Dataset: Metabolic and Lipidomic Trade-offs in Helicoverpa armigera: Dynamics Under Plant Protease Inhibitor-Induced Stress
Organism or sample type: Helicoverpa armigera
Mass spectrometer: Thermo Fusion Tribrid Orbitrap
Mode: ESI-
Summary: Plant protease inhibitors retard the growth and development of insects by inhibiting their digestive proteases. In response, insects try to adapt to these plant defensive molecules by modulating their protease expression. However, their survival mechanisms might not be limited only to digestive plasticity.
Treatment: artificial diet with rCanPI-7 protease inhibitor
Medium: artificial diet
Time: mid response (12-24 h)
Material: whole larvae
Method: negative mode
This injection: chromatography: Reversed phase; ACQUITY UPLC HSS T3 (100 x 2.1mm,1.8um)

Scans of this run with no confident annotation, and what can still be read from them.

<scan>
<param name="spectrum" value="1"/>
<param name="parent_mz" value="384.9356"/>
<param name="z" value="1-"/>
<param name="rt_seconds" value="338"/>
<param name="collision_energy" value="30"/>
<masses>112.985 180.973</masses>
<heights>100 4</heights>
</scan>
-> Reads as salt cluster ion (C6O6F9Na2-). Confidence 0.96.

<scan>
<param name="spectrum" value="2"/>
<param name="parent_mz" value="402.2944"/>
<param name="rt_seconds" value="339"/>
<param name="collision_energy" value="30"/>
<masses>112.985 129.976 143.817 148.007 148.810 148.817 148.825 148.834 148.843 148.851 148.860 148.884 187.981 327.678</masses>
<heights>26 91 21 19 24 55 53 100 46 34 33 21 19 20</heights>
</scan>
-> Ion formula probably C22H41O6-. What was isolated is the M+1 isotope of that ion.

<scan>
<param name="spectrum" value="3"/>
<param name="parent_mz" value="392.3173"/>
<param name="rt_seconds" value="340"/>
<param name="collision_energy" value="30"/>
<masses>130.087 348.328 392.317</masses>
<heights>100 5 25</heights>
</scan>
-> Peaks explained: 348.328 C23H42NO-, 130.087 C6H12NO2-. Likely the lipid FA 18:2 amide of leucine (C24H43NO3, [M-H]-). Confidence 0.78.

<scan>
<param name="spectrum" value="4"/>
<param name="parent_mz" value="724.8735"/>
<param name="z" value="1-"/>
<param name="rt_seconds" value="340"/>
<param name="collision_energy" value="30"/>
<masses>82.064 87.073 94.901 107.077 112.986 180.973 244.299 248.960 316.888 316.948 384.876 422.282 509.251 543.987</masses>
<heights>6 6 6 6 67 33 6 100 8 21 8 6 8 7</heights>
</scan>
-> Reads as salt cluster ion (C11H7O18F6Na8-). Confidence 0.87.

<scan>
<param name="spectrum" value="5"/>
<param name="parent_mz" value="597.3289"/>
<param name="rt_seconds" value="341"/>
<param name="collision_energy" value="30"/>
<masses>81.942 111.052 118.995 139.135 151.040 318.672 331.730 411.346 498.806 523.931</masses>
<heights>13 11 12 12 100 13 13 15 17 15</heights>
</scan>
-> Ion formula probably C31H49O11-. A better scan would help confirm this.

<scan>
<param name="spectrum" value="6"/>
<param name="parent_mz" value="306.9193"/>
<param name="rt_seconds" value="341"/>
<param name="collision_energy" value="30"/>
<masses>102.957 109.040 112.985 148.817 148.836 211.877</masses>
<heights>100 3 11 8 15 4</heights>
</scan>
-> Likely inorganic or metal-containing ion. Confidence 0.80.

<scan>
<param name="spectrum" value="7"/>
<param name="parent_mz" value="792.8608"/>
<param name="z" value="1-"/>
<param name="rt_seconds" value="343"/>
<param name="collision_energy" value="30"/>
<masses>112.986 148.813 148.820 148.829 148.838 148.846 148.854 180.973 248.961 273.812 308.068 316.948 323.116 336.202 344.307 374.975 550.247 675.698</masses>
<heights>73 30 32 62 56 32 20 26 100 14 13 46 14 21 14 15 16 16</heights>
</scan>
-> Reads as salt cluster ion (C12O12F18Na5-). Confidence 0.67.

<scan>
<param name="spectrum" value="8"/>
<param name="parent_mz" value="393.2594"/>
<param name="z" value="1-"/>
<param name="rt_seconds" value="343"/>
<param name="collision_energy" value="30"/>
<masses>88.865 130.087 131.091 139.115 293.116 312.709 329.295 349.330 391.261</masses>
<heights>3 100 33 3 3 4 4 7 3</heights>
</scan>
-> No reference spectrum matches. Candidate ion formulas, none certain: C22H37N2O2S-, score 0.74. Top candidate: [M-H]- of C22H38N2O2S.

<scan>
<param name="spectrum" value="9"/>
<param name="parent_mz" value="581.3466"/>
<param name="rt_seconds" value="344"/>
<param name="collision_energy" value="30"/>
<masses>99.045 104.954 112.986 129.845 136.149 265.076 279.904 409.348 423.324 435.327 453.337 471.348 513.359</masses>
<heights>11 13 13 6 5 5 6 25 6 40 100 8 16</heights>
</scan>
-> Ion formula probably C33H50NaO7-. This ion alone may not settle the call. Confidence 0.81.

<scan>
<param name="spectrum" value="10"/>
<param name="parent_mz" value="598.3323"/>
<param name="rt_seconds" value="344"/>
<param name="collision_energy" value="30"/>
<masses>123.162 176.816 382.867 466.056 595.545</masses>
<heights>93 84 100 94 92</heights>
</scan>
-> Ion formula probably C31H49O11-. What was isolated is the M+1 isotope of that ion.

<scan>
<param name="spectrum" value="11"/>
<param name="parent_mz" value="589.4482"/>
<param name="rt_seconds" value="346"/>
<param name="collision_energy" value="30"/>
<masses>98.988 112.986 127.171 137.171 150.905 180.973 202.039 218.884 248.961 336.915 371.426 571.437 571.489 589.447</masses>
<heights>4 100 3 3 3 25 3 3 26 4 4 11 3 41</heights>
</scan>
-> Ion formula probably C36H61O6-. This ion alone may not settle the call. Some main peaks are unassigned, so the spectrum may be mixed. The spectrum may be mixed.

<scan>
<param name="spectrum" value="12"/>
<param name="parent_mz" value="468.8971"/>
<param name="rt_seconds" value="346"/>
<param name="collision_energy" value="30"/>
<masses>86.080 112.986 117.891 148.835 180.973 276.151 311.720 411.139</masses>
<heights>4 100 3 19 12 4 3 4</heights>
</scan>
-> Likely inorganic or metal-containing ion. Confidence 0.80.

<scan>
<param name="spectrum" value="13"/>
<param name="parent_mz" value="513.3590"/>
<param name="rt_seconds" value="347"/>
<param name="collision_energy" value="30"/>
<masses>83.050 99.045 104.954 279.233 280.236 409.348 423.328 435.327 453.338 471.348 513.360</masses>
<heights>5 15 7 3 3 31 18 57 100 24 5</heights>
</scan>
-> Assigned ions: 471.348 C30H47O4-, 453.338 C30H45O3-, 435.327 C30H43O2-, 423.328 C29H43O2-, 409.348 C29H45O-, 99.045 C5H7O2-. Ion formula probably C32H49O5-. Confidence 0.83.

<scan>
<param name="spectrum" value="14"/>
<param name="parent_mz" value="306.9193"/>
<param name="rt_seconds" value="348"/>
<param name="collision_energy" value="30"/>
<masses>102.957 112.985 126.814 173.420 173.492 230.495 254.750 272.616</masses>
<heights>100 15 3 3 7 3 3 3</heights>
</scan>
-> Reads as salt cluster ion (C4H4O8ClNa4-). A better scan would help confirm this. Confidence 0.95.

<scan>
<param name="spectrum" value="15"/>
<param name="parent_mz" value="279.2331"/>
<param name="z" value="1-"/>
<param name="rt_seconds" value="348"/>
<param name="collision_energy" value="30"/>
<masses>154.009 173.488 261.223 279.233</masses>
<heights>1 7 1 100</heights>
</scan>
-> Ion formula probably C18H31O2-. A better scan would help confirm this.

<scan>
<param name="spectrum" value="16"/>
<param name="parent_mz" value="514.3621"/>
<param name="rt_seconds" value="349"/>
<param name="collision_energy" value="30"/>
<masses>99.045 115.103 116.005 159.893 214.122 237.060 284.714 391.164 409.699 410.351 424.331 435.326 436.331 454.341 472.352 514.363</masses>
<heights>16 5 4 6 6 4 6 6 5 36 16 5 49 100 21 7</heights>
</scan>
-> Ion formula probably C32H49O5-. What was isolated is the M+1 isotope of that ion.

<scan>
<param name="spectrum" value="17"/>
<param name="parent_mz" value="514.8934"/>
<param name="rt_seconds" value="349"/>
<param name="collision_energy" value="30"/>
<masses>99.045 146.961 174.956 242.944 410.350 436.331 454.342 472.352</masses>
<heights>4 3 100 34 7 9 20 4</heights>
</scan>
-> Likely inorganic or metal-containing ion. Confidence 0.80. The spectrum may be mixed.

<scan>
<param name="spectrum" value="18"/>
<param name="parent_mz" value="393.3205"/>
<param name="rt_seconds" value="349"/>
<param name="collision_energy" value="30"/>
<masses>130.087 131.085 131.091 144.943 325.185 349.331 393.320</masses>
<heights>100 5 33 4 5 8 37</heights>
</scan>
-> Likely the lipid FA 18:2 amide of leucine (C24H43NO3, [M-H]-). What was isolated is the M+1 isotope of that ion. Confidence 0.73. The spectrum may be mixed.

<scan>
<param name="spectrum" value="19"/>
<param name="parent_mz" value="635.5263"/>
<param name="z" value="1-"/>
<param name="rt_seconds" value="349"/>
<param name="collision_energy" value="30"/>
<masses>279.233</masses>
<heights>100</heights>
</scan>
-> Ion formula probably C39H71O6-. A better scan would help confirm this. Confidence 0.82.

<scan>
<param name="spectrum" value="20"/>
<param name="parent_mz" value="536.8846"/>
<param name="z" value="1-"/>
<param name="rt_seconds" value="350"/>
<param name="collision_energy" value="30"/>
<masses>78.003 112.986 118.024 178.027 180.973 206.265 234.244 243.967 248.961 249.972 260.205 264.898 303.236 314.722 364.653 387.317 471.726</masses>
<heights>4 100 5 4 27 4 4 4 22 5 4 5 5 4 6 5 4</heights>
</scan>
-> Likely inorganic or metal-containing ion. Confidence 0.80.

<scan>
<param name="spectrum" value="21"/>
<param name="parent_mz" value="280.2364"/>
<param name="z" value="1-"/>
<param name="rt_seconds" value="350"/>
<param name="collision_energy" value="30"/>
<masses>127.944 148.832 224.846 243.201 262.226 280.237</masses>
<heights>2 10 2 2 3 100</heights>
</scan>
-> Ion formula probably C18H31O2-. What was isolated is the M+1 isotope of that ion.

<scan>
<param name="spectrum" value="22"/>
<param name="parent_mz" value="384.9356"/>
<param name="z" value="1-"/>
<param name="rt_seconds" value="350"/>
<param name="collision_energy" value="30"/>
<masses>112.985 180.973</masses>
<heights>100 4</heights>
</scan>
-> Reads as salt cluster ion (C6O6F9Na2-). Confidence 0.96.
